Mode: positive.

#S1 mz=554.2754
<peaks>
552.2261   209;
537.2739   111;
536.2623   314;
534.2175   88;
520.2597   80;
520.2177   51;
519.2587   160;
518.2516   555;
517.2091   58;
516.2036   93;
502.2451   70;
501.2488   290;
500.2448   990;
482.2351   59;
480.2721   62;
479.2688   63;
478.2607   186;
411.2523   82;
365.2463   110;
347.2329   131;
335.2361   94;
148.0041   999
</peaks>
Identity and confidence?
Neutral losses: 3 H2O to 500.2448. Main product ions: 536.2623 C26H43NNaO7S+, 480.2721 C24H43NNaO5S+, 479.2688 C23H43O8S+, 148.0041 C2H7NNaO3S+. Tentatively CC(CC(O)C(=O)NCCS(=O)(=O)O)C1CCC2C3C(O)CC4CC(O)CCC4(C)C3CC(O)C12C or a related isomer (C26H45NO8S, [M+Na]+). Class: Steroids and steroid derivatives. Eluted at 4.0 min.
Possible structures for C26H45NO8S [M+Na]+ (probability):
  CC(CC(O)C(=O)NCCS(=O)(=O)O)C1CCC2C3C(O)CC4CC(O)CCC4(C)C3CC(O)C12C (39%)
  CC(CC(O)C(=O)NCCS(=O)(=O)O)C1CC(O)C2C3C(O)CC4CC(O)CCC4(C)C3CCC12C (5%)
  other (56%)

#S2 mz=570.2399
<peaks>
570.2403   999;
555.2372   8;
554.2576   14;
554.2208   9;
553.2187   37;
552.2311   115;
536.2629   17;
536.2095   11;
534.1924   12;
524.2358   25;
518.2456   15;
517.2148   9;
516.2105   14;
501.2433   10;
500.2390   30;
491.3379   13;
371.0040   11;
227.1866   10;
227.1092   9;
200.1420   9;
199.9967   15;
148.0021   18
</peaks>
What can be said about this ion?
Neutral losses: H2O to 552.2311, CH2O2 to 524.2358, 3 H2O to 516.2105. Ranked ion formulas (unconfirmed): C29H36N3O9+ 0.22. Eluted at 4.0 min.

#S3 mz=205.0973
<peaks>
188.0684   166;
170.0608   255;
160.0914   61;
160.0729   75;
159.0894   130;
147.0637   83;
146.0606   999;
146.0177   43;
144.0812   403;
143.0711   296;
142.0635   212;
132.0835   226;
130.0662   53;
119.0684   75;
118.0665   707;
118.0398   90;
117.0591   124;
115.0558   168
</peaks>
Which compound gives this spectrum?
Neutral losses: H2O + NH3 to 170.0608. The ion is C11H13N2O2+. This scan alone may not settle the call. Eluted at 0.9 min.

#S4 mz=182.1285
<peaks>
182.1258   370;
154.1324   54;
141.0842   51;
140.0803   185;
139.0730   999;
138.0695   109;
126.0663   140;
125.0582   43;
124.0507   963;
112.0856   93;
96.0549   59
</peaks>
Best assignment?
Neutral losses: C4H8 to 126.0663. Ion formula probably C9H16N3O+. The call may need more than this one scan. Eluted at 2.8 min.

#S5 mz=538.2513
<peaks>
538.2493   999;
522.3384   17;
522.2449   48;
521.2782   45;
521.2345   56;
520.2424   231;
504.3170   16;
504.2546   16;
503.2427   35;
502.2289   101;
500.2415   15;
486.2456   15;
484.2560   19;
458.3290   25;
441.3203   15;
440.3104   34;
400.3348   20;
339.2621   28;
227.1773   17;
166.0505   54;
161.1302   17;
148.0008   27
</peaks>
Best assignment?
Neutral losses: H2O to 520.2424, 2 H2O to 502.2289. Ranked ion formulas (unconfirmed): C27H37N3NaO7+ 0.20. Eluted at 4.7 min.

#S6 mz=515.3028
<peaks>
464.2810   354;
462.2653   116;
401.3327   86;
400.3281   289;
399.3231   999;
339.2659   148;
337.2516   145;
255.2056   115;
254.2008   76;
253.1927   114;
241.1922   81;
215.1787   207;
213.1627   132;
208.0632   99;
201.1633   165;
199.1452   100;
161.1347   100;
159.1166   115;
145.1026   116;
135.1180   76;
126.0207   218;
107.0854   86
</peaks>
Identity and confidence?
The ion is C27H47O7S+. This scan alone may not settle the call. Eluted at 4.8 min.

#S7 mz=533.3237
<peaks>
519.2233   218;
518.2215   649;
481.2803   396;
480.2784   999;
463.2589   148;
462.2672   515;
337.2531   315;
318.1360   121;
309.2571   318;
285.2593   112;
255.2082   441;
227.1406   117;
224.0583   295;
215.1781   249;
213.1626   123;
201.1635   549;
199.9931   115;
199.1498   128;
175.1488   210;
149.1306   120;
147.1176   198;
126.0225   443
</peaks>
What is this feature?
[M+NH4]+ of C26H45NO7S; best candidate, uncertain: CC(CC(O)C(=O)NCCS(=O)(=O)O)C1CCC2C3C(O)CC4CC(O)CCC4(C)C3CCC12C. Class: Steroids and steroid derivatives. Eluted at 4.3 min.
Possible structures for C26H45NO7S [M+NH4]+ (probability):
  CC(CC(O)C(=O)NCCS(=O)(=O)O)C1CCC2C3C(O)CC4CC(O)CCC4(C)C3CCC12C (57%)
  CC(O)(CCC(=O)NCCS(=O)(=O)O)C1CCC2C3C(O)CC4CC(O)CCC4(C)C3CCC21C (in silico) (3%)
  other (40%)

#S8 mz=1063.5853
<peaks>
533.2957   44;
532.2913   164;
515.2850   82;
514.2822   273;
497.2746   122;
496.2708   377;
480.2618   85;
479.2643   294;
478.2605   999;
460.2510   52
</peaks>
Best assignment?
Ion formula probably C52H91N2O16S2+. Another ion of the same compound would help confirm this. Eluted at 4.0 min.

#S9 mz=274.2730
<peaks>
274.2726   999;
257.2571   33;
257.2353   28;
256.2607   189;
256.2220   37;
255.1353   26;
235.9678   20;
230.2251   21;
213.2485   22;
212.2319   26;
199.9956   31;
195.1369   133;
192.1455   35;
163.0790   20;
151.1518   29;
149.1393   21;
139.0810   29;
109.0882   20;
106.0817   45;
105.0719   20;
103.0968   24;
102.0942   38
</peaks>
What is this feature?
The ion is C16H36NO2+. Eluted at 4.8 min.

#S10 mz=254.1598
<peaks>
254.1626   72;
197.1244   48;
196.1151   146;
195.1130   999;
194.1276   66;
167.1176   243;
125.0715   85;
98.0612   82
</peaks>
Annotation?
Assigned ions: 195.1130 C10H15N2O2+, 167.1176 C9H15N2O+, 125.0715 C6H9N2O+. Tentatively Verpacamide A, NC(N)=NCCCC1NC(=O)C2CCCN2C1=O or a related isomer (C11H19N5O2, [M+H]+). Class: Carboxylic acids and derivatives. Eluted at 0.5 min.
Possible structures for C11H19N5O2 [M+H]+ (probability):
  Verpacamide A, NC(N)=NCCCC1NC(=O)C2CCCN2C1=O (68%)
  other (32%)

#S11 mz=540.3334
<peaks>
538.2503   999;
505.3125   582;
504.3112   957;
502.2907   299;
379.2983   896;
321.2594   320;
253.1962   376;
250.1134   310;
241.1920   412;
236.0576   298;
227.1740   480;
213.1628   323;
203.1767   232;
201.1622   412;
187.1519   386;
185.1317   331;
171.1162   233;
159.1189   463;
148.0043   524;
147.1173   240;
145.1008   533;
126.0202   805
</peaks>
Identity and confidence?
Neutral losses: 2 H2O to 504.3112. The ion is C29H50NO6S+. Class: Steroids and steroid derivatives. This scan alone may not settle the call. Eluted at 5.0 min.

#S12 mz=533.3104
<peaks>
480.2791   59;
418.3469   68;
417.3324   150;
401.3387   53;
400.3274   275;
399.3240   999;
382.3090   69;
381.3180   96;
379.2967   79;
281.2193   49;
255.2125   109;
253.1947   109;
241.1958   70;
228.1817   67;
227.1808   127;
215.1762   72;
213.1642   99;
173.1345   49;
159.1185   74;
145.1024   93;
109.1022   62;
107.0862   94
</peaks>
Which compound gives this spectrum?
Assigned ions: 381.3180 C24H45OS+, 255.2125 C16H31S+, 253.1947 C19H25+, 241.1958 C18H25+, 213.1642 C16H21+, 107.0862 C8H11+. The ion is C27H49O8S+. Much of the strong signal is not assigned to this ion. Eluted at 4.7 min.

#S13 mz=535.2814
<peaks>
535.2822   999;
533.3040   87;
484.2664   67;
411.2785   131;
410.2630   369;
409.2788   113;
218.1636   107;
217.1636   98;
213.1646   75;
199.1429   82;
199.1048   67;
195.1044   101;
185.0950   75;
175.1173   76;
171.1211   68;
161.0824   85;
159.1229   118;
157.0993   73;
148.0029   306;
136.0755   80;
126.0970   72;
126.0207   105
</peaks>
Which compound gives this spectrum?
By mass alone: 159.1229 C6H15N4O+. Eluted at 3.7 min.

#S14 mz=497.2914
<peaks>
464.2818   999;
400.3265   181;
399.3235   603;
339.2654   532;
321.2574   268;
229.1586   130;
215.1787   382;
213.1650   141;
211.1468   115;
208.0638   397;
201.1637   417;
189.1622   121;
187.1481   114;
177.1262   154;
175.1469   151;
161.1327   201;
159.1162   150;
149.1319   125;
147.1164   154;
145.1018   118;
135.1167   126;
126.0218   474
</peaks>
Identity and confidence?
C27H45O6S+; most likely C27H48O8S as [M+H-2H2O]+. No structure assigned. Class: Steroids and steroid derivatives. This scan alone may not settle the call. Eluted at 4.8 min.
Possible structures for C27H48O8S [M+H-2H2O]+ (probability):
  CC(COS(=O)(=O)O)C(O)CCC(C)C1CCC2C3C(O)CC4CC(O)CCC4(C)C3CC(O)C12C (4%)
  CC(CO)C(CCC(C)C1CCC2C3C(O)CC4CC(O)CCC4(C)C3CC(O)C12C)OS(=O)(=O)O (in silico) (4%)
  5b-Cyprinol sulfate, CC(CCCC(CO)COS(=O)(=O)O)C1CCC2C3C(O)CC4CC(O)CCC4(C)C3CC(O)C12C (3%)
  other (89%)

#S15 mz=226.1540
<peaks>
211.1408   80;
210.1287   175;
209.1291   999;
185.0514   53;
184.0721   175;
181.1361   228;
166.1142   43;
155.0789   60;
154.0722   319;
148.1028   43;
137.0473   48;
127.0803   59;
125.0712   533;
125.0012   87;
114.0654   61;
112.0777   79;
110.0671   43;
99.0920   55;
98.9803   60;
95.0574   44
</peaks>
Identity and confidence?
C11H20N3O2+; most likely C11H19N3O2 as [M+H]+. No structure assigned. This scan alone may not settle the call. Eluted at 0.4 min.

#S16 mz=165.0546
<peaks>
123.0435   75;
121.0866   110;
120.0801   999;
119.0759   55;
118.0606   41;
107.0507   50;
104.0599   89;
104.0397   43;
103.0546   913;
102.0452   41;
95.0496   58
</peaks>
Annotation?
By mass alone: 103.0546 C8H7+, 95.0496 C6H7O+. Eluted at 0.4 min.

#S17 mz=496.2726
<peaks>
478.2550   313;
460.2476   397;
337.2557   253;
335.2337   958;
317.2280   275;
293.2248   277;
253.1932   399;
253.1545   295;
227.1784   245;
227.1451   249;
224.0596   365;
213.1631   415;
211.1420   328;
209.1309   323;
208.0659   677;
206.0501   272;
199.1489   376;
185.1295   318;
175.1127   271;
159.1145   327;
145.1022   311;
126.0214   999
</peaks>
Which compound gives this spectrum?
Assigned ions: 253.1932 C19H25+, 224.0596 C7H14NO5S+, 213.1631 C16H21+, 209.1309 C16H17+, 199.1489 C15H19+, 126.0214 C2H8NO3S+. The ion is C26H42NO6S+. Eluted at 4.0 min.

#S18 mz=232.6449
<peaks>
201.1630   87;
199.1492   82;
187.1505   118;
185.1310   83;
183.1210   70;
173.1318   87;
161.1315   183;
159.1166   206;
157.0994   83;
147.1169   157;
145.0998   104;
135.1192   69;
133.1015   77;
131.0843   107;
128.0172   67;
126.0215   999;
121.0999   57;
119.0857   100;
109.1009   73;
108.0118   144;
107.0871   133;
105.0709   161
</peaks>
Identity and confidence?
No confident match or formula. Eluted at 4.4 min.

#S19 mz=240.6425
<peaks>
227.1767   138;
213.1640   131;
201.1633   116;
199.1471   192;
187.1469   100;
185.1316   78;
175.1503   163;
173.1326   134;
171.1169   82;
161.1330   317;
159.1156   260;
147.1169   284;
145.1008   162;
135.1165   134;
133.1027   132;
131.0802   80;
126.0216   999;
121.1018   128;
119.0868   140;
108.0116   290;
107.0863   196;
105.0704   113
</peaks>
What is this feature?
Unknown. Eluted at 4.2 min.

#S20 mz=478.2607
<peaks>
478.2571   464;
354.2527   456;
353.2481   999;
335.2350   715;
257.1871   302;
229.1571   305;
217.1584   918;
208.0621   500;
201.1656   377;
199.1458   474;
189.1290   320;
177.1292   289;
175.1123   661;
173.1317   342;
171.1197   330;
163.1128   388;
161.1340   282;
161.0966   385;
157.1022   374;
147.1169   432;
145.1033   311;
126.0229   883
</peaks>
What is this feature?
Fragments: 335.2350 C24H31O+, 217.1584 C15H21O+, 175.1123 C12H15O+. C26H40NO5S+; most likely C26H39NO5S as [M+H]+. No structure assigned. Class: Steroids and steroid derivatives. Eluted at 4.7 min.
Possible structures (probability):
  CC(CCC(=O)NCCS(=O)(=O)O)C1CCC2C3C=CC4=CC(=O)CCC4(C)C3CCC12C as [M+H]+ (in silico) (17%)
  CC(CCC(=O)NCCS(=O)(=O)O)C1CCC2C3C(O)CC4=CC(=O)CCC4(C)C3CCC12C as [M+H-H2O]+ (6%)
  other (77%)

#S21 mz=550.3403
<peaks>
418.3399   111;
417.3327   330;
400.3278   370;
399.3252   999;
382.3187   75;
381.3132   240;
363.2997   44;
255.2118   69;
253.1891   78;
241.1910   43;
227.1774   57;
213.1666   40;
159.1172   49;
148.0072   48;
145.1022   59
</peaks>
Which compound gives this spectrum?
The ion is C27H52NO8S+. This scan alone may not settle the call. Eluted at 4.9 min.

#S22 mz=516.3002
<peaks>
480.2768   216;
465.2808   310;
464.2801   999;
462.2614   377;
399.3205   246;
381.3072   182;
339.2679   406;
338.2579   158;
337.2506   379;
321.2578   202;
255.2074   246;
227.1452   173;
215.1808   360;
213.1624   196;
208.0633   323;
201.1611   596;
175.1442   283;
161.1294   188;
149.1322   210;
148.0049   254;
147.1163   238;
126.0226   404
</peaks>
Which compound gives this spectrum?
Assigned ions: 339.2679 C24H35O+, 337.2506 C24H33O+, 208.0633 C7H14NO4S+, 126.0226 C2H8NO3S+. [M+H]+ of C26H45NO7S; probably Taurocholic acid, CC(CCC(=O)NCCS(=O)(=O)O)C1CCC2C3C(O)CC4CC(O)CCC4(C)C3CC(O)C12C or a near isomer. Class: Steroids and steroid derivatives. Eluted at 4.9 min.
Possible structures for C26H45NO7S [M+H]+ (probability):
  Taurocholic acid, CC(CCC(=O)NCCS(=O)(=O)O)C1CCC2C3C(O)CC4CC(O)CCC4(C)C3CC(O)C12C (31%)
  CC(CCC(=O)NCCS(=O)(=O)O)C1CCC2C3(O)CCC4CC(O)CCC4(C)C3CC(O)C12C (4%)
  CC(CCC(=O)NCCS(=O)(=O)O)C1CCC2C3C(O)CC4CC(O)CCC4(C)C3C(O)CC12C (3%)
  CC(CCC(=O)NCCS(=O)(=O)O)C1CCC2C3CC(O)C4CC(O)CCC4(C)C3CC(O)C12C (3%)
  other (59%)

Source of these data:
Source given for the study: animalia
Acquired on: maXis
Preparation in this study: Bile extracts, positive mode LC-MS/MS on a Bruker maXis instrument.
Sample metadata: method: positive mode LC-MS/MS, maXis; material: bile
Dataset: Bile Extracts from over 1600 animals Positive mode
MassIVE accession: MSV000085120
